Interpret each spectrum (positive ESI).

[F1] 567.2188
peak 89.054 32
peak 133.082 33
peak 233.075 50
peak 347.108 282 C16H20NaO7+
peak 348.113 45
peak 371.228 15
peak 445.182 178 C22H30NaO8+
peak 446.188 36 C22H31NaO8+•
peak 565.336 18
peak 567.219 999 C29H36NaO10+ precursor
Annotation?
Ion C29H36NaO10+, likely [M+Na]+ of C29H36O10; structure open. Estimated probability 0.81. It comes off at 439 s.

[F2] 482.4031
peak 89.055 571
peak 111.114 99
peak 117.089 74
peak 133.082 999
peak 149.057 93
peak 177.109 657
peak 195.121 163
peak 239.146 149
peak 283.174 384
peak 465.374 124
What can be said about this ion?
Composition C25H56NO7+; not identified further. A better scan would help confirm this. Much of the strong signal is not assigned to this ion. It comes off at 453 s.

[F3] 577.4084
peak 157.098 24
peak 337.101 45
peak 365.134 32
peak 397.345 999 C28H45O+
peak 398.349 295
peak 399.356 34
peak 415.359 24
peak 416.364 20
peak 535.268 35
peak 575.412 133
Which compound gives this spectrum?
Tentative composition C34H57O7+. A better scan would help confirm this. Estimated probability 0.70. It comes off at 477 s.
Candidates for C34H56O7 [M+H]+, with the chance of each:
- 11% CC(C)C(C)CCC(C)C1CCC2C3CC=C4CC(OC5OC(CO)C(O)C(O)C5O)CCC4(C)C3C(=O)CC12C
- 7% CC1CCC2(CC3CC4C5CCC6CC(OC7OC(CO)C(O)C(O)C7O)CCC6(C)C5CCC4(C)C3C2C)OC1
- 82% none of these

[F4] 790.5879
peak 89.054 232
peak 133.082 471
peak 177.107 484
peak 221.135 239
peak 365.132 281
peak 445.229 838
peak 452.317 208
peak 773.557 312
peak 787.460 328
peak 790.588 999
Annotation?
Tentative composition C39H84NO14+. A better scan would help confirm this. Much of the strong signal is not assigned to this ion. It comes off at 429 s.

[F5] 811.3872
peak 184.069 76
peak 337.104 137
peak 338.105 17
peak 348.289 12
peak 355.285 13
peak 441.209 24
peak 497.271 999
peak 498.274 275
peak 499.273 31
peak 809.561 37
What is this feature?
Ion C42H60NaO14+, likely [M+Na]+ of C42H60O14; structure open. Estimated probability 0.77. It comes off at 479 s.

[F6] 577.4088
peak 261.114 13
peak 337.102 55
peak 365.135 22
peak 397.345 999 C28H45O+
peak 398.349 301
peak 399.350 25
peak 415.354 31
peak 416.355 19
peak 575.414 215
peak 577.414 24 C34H57O7+ precursor
What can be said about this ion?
Tentative composition C34H57O7+. A better scan would help confirm this. Estimated probability 0.70. It comes off at 476 s.
Candidates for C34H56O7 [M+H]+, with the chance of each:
- 11% CC(C)C(C)CCC(C)C1CCC2C3CC=C4CC(OC5OC(CO)C(O)C(O)C5O)CCC4(C)C3C(=O)CC12C
- 7% CC1CCC2(CC3CC4C5CCC6CC(OC7OC(CO)C(O)C(O)C7O)CCC6(C)C5CCC4(C)C3C2C)OC1
- 82% none of these

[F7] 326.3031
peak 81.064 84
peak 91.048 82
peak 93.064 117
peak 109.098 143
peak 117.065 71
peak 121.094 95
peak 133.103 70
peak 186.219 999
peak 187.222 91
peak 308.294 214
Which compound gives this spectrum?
Tentative composition C20H40NO2+. It comes off at 481 s.

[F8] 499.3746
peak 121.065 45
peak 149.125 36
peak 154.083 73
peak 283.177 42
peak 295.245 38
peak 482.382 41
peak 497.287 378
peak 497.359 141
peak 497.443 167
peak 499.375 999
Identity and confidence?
Tentative composition C30H52NaO4+. A better scan would help confirm this. It comes off at 491 s.

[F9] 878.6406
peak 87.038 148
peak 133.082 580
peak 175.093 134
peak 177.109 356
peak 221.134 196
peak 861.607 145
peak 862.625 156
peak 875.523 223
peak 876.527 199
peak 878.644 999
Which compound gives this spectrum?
Tentative composition C43H92NO16+. A better scan would help confirm this. Much of the strong signal is not assigned to this ion. It comes off at 429 s.

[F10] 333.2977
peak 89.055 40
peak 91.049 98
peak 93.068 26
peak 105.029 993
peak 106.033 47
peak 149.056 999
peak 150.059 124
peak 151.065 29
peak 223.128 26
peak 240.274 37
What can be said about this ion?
Tentative composition C19H41O4+. A better scan would help confirm this. Much of the strong signal is not assigned to this ion. It comes off at 475 s.

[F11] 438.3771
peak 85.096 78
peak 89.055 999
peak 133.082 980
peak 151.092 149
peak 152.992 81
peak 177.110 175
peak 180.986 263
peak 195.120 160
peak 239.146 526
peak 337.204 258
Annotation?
Tentative composition C23H52NO6+. Much of the strong signal is not assigned to this ion. It comes off at 471 s.

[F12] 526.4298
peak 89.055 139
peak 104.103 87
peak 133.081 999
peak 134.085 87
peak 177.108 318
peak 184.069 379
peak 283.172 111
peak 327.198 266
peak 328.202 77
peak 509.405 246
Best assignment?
Composition C27H60NO8+; not identified further. A better scan would help confirm this. Much of the strong signal is not assigned to this ion. It comes off at 446 s.

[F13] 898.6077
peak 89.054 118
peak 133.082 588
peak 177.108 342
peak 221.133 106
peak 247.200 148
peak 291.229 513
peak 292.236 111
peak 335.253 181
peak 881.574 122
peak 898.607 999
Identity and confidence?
Tentative composition C45H88NO16+. A better scan would help confirm this. It comes off at 425 s.

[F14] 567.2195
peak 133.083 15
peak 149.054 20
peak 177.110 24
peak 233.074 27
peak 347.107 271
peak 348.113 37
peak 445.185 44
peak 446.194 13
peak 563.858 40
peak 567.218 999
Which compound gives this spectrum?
Tentative composition C29H36NaO10+. A better scan would help confirm this. It comes off at 435 s.

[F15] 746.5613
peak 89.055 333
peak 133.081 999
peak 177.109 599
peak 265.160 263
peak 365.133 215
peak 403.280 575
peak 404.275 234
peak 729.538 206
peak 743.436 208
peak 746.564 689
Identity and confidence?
Tentative composition C37H80NO13+. A better scan would help confirm this. Much of the strong signal is not assigned to this ion. It comes off at 431 s.

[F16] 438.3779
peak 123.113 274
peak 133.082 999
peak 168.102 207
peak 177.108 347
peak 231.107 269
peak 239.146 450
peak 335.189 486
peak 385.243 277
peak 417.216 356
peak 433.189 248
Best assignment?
Tentative composition C23H52NO6+. A better scan would help confirm this. Much of the strong signal is not assigned to this ion. It comes off at 447 s.

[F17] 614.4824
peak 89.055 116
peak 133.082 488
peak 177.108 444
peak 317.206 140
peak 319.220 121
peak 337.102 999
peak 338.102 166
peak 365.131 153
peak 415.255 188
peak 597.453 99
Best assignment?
Ion C31H68NO10+, likely [M+NH4]+ of C31H64O10; structure open. Much of the strong signal is not assigned to this ion. It comes off at 436 s.

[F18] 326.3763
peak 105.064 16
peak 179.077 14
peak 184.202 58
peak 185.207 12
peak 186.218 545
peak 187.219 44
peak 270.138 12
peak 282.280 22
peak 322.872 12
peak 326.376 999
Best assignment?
Tentative composition C22H48N+. A better scan would help confirm this. It comes off at 472 s.

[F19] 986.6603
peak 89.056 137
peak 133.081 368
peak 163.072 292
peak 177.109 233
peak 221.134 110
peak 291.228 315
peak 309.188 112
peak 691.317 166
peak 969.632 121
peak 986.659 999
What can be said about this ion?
Tentative composition C49H96NO18+. A better scan would help confirm this. Much of the strong signal is not assigned to this ion. It comes off at 424 s.

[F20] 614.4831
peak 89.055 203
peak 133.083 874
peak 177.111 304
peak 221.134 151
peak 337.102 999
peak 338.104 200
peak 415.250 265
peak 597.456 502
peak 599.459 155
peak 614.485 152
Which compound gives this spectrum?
Tentative composition C31H68NO10+. It comes off at 437 s.

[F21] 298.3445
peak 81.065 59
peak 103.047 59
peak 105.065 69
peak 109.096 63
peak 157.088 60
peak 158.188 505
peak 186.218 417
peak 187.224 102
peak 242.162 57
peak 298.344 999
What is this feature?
Composition C20H44N+; not identified further. A better scan would help confirm this. Much of the strong signal is not assigned to this ion. It comes off at 430 s.

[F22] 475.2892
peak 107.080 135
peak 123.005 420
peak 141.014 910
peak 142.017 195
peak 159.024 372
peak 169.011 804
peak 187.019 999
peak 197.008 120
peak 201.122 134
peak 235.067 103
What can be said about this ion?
No confident formula. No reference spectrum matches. It comes off at 480 s.

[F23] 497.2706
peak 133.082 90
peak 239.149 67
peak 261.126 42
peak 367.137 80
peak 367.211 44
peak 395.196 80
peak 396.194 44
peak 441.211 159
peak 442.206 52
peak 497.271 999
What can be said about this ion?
Composition C24H42NaO9+; not identified further. This ion alone may not settle the call. It comes off at 478 s.

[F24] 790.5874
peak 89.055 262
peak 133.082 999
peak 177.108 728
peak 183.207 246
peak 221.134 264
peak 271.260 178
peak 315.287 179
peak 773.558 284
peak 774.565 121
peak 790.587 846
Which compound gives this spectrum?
Composition C39H84NO14+; not identified further. A better scan would help confirm this. Much of the strong signal is not assigned to this ion. It comes off at 445 s.

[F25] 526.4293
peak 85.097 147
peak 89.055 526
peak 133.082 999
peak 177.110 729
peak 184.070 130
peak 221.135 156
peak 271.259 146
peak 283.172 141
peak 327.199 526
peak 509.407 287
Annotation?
Tentative composition C27H60NO8+. A better scan would help confirm this. Much of the strong signal is not assigned to this ion. It comes off at 449 s.

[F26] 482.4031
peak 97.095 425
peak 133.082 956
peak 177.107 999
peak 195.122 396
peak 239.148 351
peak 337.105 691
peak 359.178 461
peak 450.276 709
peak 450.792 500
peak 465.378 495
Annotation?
Composition C25H56NO7+; not identified further. A better scan would help confirm this. Much of the strong signal is not assigned to this ion. It comes off at 444 s.

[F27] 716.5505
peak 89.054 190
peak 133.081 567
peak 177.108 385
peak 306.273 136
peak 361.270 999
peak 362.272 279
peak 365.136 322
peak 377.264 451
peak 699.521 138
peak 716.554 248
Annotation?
Tentative composition C36H78NO12+. A better scan would help confirm this. It comes off at 473 s.

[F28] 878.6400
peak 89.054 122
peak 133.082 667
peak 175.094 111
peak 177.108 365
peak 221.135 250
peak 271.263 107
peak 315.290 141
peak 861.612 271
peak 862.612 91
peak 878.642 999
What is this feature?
Tentative composition C43H92NO16+. A better scan would help confirm this. It comes off at 435 s.

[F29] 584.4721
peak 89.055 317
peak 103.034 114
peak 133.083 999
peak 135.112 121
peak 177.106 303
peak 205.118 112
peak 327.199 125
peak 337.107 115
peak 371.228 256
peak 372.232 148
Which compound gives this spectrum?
Ion C30H66NO9+, likely [M+NH4]+ of C30H62O9; structure open. Much of the strong signal is not assigned to this ion. It comes off at 473 s.

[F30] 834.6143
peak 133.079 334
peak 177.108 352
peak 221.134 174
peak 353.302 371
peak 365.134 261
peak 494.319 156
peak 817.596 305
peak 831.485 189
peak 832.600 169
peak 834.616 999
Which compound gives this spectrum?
Tentative composition C41H88NO15+. A better scan would help confirm this. It comes off at 429 s.

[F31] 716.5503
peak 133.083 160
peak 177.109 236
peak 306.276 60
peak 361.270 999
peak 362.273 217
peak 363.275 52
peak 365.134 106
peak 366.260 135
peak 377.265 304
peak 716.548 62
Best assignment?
Tentative composition C36H78NO12+. A better scan would help confirm this. Much of the strong signal is not assigned to this ion. It comes off at 472 s.

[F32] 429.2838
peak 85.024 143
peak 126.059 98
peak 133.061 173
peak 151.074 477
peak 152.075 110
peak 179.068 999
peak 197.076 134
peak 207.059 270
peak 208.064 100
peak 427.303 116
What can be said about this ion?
Tentative composition C23H41O7+. A better scan would help confirm this. Much of the strong signal is not assigned to this ion. It comes off at 476 s.

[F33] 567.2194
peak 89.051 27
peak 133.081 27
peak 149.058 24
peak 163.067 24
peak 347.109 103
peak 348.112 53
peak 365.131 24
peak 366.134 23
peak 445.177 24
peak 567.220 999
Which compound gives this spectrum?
Tentative composition C29H36NaO10+. A better scan would help confirm this. It comes off at 434 s.

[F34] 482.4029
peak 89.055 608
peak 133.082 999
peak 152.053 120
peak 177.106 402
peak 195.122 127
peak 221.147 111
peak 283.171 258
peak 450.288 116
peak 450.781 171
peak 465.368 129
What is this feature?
Composition C25H56NO7+; not identified further. A better scan would help confirm this. Much of the strong signal is not assigned to this ion. It comes off at 445 s.

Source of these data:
Organism or sample type: Homo sapiens
Mass spectrometer: maXis
Study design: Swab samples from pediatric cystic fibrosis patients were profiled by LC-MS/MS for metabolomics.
Clinical group: pediatric cystic fibrosis
Method: maXis LC-MS/MS
Data set: Pediatric CF samples
MassIVE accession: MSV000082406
